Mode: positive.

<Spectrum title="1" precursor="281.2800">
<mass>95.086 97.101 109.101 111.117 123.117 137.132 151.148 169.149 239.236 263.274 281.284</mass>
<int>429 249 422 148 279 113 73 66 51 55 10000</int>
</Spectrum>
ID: Not annotated. Eluted at 28.0 min.

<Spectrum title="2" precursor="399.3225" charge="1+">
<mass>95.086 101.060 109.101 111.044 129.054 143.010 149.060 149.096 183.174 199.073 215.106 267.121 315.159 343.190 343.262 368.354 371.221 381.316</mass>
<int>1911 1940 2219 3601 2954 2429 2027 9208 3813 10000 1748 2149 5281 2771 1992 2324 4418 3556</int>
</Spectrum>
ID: Neutral losses: C4H8 to 343.262. Small ions: 109.101 C8H13+, 95.086 C7H11+. Eluted at 28.4 min.

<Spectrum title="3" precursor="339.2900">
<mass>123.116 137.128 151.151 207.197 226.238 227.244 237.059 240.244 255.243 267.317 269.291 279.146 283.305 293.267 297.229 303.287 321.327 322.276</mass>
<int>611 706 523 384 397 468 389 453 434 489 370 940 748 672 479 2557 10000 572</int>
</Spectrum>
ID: Best ion formula, uncertain: C21H39O3+. A better scan would help confirm this. Eluted at 28.8 min.

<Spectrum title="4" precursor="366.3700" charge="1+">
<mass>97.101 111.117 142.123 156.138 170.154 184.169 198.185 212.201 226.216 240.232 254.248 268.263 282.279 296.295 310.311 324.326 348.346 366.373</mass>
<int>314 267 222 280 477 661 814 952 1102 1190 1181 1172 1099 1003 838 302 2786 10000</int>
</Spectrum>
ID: Ion formula C24H48NO+; adduct and structure open. Class: Fatty Acyls. Eluted at 28.8 min.
Peaks:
366.373: precursor
324.326: C21H42NO+
310.311: C20H40NO+
296.295: C19H38NO+
282.279: C18H36NO+
268.263: C17H34NO+
254.248: C16H32NO+
240.232: C15H30NO+
226.216: C14H28NO+
212.201: C13H26NO+
198.185: C12H24NO+
184.169: C11H22NO+
170.154: C10H20NO+
156.138: C9H18NO+
142.123: C8H16NO+
111.117: C8H15+
97.101: C7H13+

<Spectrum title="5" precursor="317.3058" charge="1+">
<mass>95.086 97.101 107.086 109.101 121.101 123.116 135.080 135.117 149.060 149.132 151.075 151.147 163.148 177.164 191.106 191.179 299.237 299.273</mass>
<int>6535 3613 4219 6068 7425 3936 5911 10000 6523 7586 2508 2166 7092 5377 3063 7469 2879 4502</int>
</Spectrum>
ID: A weak lead: MG O-16:0, C19H40O3, [M+H]+. Eluted at 28.9 min.
Peaks:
163.148: C12H19+
151.147: C11H19+
149.132: C11H17+
135.117: C10H15+
123.116: C9H15+
121.101: C9H13+
109.101: C8H13+
107.086: C8H11+
97.101: C7H13+
95.086: C7H11+

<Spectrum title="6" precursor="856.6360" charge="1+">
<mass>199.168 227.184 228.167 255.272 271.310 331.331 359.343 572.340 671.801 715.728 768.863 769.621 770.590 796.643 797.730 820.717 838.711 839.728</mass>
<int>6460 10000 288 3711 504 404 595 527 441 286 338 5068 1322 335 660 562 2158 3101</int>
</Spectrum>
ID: Best ion formula, uncertain: C44H90NO14+. A better scan would help confirm this. Some main peaks are unassigned, so the spectrum may be mixed. Eluted at 29.3 min.

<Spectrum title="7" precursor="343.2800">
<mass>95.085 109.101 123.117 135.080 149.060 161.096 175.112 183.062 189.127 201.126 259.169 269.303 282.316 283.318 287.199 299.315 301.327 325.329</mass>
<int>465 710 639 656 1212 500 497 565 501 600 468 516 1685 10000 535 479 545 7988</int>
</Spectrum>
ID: Small ions: 123.117 C9H15+, 109.101 C8H13+. Eluted at 29.3 min.

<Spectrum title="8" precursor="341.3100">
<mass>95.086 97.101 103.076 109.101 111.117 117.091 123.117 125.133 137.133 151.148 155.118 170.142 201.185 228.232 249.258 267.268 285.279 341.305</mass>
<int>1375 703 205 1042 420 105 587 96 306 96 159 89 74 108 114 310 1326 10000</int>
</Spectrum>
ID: Small ions: 137.133 C10H17+, 125.133 C9H17+, 123.117 C9H15+, 111.117 C8H15+, 109.101 C8H13+, 97.101 C7H13+, 95.086 C7H11+. Eluted at 30.7 min.

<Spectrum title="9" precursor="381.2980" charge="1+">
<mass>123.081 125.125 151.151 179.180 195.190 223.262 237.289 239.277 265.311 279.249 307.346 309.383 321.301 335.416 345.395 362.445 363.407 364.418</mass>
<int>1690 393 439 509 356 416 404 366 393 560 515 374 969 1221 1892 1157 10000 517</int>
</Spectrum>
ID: Best ion formula, uncertain: C21H42NaO4+. Another ion of the same compound would help confirm this. Eluted at 30.8 min.

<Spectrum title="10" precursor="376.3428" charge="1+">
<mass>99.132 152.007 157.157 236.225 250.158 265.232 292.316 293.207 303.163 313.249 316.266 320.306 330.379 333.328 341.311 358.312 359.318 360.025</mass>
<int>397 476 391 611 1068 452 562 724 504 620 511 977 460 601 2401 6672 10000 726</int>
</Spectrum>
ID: Neutral losses: NH3 to 359.318. Eluted at 30.9 min.

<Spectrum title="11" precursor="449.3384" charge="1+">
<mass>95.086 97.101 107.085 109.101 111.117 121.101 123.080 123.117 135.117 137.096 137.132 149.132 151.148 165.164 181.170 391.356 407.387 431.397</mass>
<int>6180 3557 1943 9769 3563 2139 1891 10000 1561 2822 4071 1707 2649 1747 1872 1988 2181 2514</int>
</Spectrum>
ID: Small ions: 165.164 C12H21+, 151.148 C11H19+, 149.132 C11H17+, 137.132 C10H17+, 135.117 C10H15+, 123.117 C9H15+, 121.101 C9H13+, 111.117 C8H15+, 109.101 C8H13+, 107.085 C8H11+, 97.101 C7H13+, 95.086 C7H11+. Tentative formulas, best first: C26H45N2O4+ 0.15; C31H45O2+ 0.10. Eluted at 32.0 min.

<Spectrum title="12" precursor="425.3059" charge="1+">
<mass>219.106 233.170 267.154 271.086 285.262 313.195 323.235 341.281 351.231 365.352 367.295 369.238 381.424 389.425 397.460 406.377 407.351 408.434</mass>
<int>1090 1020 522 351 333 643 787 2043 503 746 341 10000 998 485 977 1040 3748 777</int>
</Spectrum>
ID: Best ion formula, uncertain: C28H41O3+. Eluted at 33.1 min.

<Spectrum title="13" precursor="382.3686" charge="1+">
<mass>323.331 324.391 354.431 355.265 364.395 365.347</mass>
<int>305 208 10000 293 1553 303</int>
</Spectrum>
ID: Best ion formula, uncertain: C24H48NO2+. Some main peaks are unassigned, so the spectrum may be mixed. Eluted at 33.5 min.

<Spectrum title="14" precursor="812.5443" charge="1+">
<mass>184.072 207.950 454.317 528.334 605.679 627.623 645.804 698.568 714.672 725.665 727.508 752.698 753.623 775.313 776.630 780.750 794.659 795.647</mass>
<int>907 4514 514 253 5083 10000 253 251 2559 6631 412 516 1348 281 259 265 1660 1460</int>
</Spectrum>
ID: Best ion formula, uncertain: C44H79NO10P+. Some main peaks are unassigned, so the spectrum may be mixed. Eluted at 34.1 min.

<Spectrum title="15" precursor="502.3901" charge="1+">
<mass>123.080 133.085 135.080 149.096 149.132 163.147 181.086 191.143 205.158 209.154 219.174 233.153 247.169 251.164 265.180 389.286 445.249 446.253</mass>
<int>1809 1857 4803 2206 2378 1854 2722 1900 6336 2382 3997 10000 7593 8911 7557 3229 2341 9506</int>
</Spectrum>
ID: Small ions: 149.132 C11H17+. Eluted at 34.9 min.

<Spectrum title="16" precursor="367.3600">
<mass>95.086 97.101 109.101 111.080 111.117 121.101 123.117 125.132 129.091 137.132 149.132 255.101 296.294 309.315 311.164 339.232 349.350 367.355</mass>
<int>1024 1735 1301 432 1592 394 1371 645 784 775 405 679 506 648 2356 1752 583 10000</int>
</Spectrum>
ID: Best ion formula, uncertain: C24H47O2+. A better scan would help confirm this. Eluted at 34.9 min.
Peaks:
367.355: precursor
309.315: C21H41O+
149.132: C11H17+
137.132: C10H17+
129.091: C7H13O2+
125.132: C9H17+
123.117: C9H15+
121.101: C9H13+
111.117: C8H15+
111.080: C7H11O+
109.101: C8H13+
97.101: C7H13+
95.086: C7H11+

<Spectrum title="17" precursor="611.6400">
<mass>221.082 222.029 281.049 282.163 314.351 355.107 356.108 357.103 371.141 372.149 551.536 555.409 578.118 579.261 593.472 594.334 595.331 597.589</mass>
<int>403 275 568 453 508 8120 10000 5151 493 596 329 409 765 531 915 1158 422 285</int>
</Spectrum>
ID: Likely siloxane background ion. A better scan would help confirm this. Eluted at 35.3 min.

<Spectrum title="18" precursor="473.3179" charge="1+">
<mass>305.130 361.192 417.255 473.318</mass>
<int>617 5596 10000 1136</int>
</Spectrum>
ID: C29H46O3P+; most likely C29H45O3P as [M+H]+. No structure assigned. Class: Benzene and substituted derivatives. Eluted at 35.6 min.
Peaks:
473.318: precursor
417.255: C25H38O3P+
361.192: C21H30O3P+
305.130: C17H22O3P+
Structure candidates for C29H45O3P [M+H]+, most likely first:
CC(C)(C)c1ccc(OP(C)(=O)Oc2ccc(C(C)(C)C)cc2C(C)(C)C)c(C(C)(C)C)c1, p=0.30
bis(2,4-ditert-butylphenyl) methyl phosphite, COP(Oc1ccc(C(C)(C)C)cc1C(C)(C)C)Oc1ccc(C(C)(C)C)cc1C(C)(C)C, p=0.11
Cc1cc(C(C)(C)C)c(OP(O)Oc2ccc(C(C)(C)C)cc2C(C)(C)C)c(C(C)(C)C)c1, p=0.04
Cc1cc(C(C)(C)C)cc(C(C)(C)C)c1OP(O)Oc1ccc(C(C)(C)C)cc1C(C)(C)C, p=0.03
not listed, p=0.52

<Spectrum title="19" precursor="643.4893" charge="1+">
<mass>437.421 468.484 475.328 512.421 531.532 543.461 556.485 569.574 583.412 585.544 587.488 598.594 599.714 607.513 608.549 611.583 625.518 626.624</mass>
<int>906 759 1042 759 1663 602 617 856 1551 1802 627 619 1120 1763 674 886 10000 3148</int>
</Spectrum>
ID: Best ion formula, uncertain: C35H67N2O8+. Another ion of the same compound would help confirm this. Some main peaks are unassigned, so the spectrum may be mixed. Eluted at 36.0 min.

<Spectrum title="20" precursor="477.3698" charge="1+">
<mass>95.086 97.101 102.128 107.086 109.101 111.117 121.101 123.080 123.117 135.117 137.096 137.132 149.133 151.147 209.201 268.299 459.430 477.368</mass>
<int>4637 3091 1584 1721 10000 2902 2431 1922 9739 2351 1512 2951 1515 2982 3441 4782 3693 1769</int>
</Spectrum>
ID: Small ions: 149.133 C11H17+, 137.132 C10H17+, 135.117 C10H15+, 123.117 C9H15+, 121.101 C9H13+, 111.117 C8H15+, 109.101 C8H13+, 107.086 C8H11+, 102.128 C6H16N+, 97.101 C7H13+, 95.086 C7H11+. Tentative formulas, best first: C28H49N2O4+ 0.13. Eluted at 37.5 min.

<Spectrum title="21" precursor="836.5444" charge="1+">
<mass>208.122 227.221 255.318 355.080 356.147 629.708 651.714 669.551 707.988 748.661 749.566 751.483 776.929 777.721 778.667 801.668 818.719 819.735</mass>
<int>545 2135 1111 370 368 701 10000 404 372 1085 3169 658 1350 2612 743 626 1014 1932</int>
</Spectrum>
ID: Ion formula C46H79NO10P+; adduct and structure open. A better scan would help confirm this. Some main peaks are unassigned, so the spectrum may be mixed. Eluted at 37.6 min.

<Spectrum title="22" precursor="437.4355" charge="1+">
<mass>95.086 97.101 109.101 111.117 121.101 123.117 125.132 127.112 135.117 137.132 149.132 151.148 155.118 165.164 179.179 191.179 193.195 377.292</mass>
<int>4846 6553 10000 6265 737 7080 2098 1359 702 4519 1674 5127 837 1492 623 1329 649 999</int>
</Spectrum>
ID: C29H57O2+; most likely C29H56O2 as [M+H]+. No structure assigned. Eluted at 37.7 min.
Peaks:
193.195: C14H25+
191.179: C14H23+
179.179: C13H23+
165.164: C12H21+
151.148: C11H19+
149.132: C11H17+
137.132: C10H17+
135.117: C10H15+
127.112: C8H15O+
125.132: C9H17+
123.117: C9H15+
121.101: C9H13+
111.117: C8H15+
109.101: C8H13+
97.101: C7H13+
95.086: C7H11+

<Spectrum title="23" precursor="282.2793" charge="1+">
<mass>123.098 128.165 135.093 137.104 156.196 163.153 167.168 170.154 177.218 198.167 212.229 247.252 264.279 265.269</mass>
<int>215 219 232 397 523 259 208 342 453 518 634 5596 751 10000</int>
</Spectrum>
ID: Best ion formula, uncertain: C18H36NO+. Some main peaks are unassigned, so the spectrum may be mixed. Eluted at 38.0 min.

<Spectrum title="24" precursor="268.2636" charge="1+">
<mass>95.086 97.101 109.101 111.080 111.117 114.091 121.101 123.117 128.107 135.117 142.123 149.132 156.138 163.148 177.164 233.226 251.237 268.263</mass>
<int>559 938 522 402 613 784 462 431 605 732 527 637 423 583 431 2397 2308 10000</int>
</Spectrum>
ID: A weak lead: FA 17:1 amide, C17H33NO, [M+H]+. Eluted at 38.0 min.
Peaks:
268.263: precursor
251.237: C17H31O+
233.226: C17H29+
156.138: C9H18NO+
142.123: C8H16NO+
135.117: C10H15+
128.107: C7H14NO+
123.117: C9H15+
121.101: C9H13+
114.091: C6H12NO+
111.117: C8H15+
111.080: C7H11O+
109.101: C8H13+
97.101: C7H13+
95.086: C7H11+

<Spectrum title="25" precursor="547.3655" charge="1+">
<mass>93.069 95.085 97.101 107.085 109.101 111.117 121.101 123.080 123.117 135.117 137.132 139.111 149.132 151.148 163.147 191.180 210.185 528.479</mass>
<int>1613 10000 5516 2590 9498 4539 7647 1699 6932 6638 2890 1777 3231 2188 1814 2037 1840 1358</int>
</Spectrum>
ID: Small ions: 151.148 C11H19+, 149.132 C11H17+, 137.132 C10H17+, 135.117 C10H15+, 123.117 C9H15+, 121.101 C9H13+, 111.117 C8H15+, 109.101 C8H13+, 107.085 C8H11+, 97.101 C7H13+, 95.085 C7H11+, 93.069 C7H9+. Tentative formulas, best first: C32H51O7+ 0.12. Eluted at 38.1 min.

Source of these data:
Source: Homo sapiens
Instrument: LTQ Orbitrap Velos
Treatment: mock infection (control)
Material: primary lung fibroblasts
Method: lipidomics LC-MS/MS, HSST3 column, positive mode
Time: 48 h
Title: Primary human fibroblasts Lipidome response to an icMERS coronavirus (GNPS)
